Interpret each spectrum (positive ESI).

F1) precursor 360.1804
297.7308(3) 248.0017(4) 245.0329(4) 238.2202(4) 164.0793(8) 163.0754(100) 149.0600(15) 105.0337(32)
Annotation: Tentatively Di(propylene glycol) dibenzoate, CC(COCC(C)OC(=O)c1ccccc1)OC(=O)c1ccccc1 (C20H22O5, [M+NH4]+). RT 57 s.
Peak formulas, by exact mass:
- 105.0337 C7H5O+
- 149.0600 C9H9O2+
- 163.0754 C10H11O2+
Ranked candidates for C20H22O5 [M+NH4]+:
- Di(propylene glycol) dibenzoate, CC(COCC(C)OC(=O)c1ccccc1)OC(=O)c1ccccc1 (0.61)
- 2-(2-benzoyloxypropoxy)propyl benzoate, CC(COC(=O)c1ccccc1)OCC(C)OC(=O)c1ccccc1 (0.14)
- 2-(1-benzoyloxypropan-2-yloxy)propyl benzoate, CC(COC(=O)c1ccccc1)OC(C)COC(=O)c1ccccc1 (0.06)
- 3-(3-benzoyloxypropoxy)propyl benzoate, O=C(OCCCOCCCOC(=O)c1ccccc1)c1ccccc1 (0.04)
- not listed (0.15)

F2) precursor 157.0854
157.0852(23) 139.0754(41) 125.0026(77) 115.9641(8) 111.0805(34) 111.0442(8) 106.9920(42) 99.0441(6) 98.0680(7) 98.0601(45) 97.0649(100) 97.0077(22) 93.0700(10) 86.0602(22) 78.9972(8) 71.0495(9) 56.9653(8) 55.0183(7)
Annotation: The ion is C8H13O3+. This scan alone may not settle the call. RT 57 s.

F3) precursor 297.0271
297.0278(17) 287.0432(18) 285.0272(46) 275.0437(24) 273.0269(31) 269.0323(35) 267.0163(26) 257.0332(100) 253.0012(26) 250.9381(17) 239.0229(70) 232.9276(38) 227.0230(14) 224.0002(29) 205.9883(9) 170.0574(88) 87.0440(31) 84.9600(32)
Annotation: Formula candidates: C11H10N2O6P+, score 0.33. Mass differences fit CO to 269.0323, CH2O to 267.0163. Small ions: 87.0440 C4H7O2+. RT 57 s.

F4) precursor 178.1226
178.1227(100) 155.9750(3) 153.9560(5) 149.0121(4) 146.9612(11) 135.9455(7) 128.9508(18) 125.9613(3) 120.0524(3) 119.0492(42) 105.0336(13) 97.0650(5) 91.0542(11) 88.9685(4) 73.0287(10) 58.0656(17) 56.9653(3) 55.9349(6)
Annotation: Ion C11H16NO+, likely [M]+ of C11H16NO; structure open. RT 56 s.
Peak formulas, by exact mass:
- 58.0656 C3H8N+
- 91.0542 C7H7+
- 97.0650 C6H9O+
- 105.0336 C7H5O+
- 119.0492 C8H7O+
- 178.1227 C11H16NO+ (precursor)
Ranked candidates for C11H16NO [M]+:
- trimethyl(phenacyl)azanium, C[N+](C)(C)CC(=O)c1ccccc1 (0.51)
- not listed (0.49)

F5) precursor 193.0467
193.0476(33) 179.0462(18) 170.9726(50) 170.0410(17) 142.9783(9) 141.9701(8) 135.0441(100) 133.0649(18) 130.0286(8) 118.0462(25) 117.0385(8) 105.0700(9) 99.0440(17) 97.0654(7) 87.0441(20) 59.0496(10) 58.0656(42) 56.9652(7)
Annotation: The ion is C8H10NaO4+. Another ion of the same compound would help confirm this. RT 58 s.

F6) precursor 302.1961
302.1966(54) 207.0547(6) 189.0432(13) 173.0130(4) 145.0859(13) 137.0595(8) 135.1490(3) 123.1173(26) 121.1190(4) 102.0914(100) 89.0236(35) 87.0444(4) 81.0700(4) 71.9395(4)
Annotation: Tentatively CC1(C)CC(OC(=O)CCC(=O)O)CC(C)(C)N1CCO (C15H27NO5, [M+H]+). RT 56 s.
Peak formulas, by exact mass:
- 81.0700 C6H9+
- 87.0444 C4H7O2+
- 89.0236 C3H5O3+
- 102.0914 C5H12NO+
- 123.1173 C9H15+
- 137.0595 C8H9O2+
- 145.0859 C7H13O3+
- 302.1966 C15H28NO5+ (precursor)
Ranked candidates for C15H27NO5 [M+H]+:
- CC1(C)CC(OC(=O)CCC(=O)O)CC(C)(C)N1CCO (0.58)
- CC1(C)CC(O)CC(C)(C)N1CCOC(=O)CCC(=O)O (0.05)
- CCON1C(C)(C)CC(OC(=O)CCC(=O)O)CC1(C)C (0.04)
- CC(O)N1C(C)(C)CC(OC(=O)CCC(=O)O)CC1(C)C (0.03)
- not listed (0.30)

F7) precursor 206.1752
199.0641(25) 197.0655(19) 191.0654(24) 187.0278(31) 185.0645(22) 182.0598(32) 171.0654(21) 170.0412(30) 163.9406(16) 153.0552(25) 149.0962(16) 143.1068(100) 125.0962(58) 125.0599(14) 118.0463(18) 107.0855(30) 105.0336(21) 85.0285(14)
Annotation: Ion C10H24NO3+, likely [M+NH4]+ of C10H20O3; structure open. Much of the strong signal is not assigned to this ion. RT 60 s.

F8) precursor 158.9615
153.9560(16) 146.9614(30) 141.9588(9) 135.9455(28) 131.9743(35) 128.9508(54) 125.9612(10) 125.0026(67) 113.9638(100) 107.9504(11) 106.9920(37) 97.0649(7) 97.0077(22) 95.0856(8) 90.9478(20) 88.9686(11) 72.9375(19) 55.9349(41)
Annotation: Reads as inorganic or metal-containing ion. RT 60 s.

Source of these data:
Organism: Homo sapiens
Mass spectrometer: Q Exactive
Study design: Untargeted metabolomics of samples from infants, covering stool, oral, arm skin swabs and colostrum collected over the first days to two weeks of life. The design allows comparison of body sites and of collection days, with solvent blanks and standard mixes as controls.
Sample: extract: ethanol-water (9:1); time: day 1; method: C18 reverse phase, positive ESI, Q Exactive; material: oral cavity swab
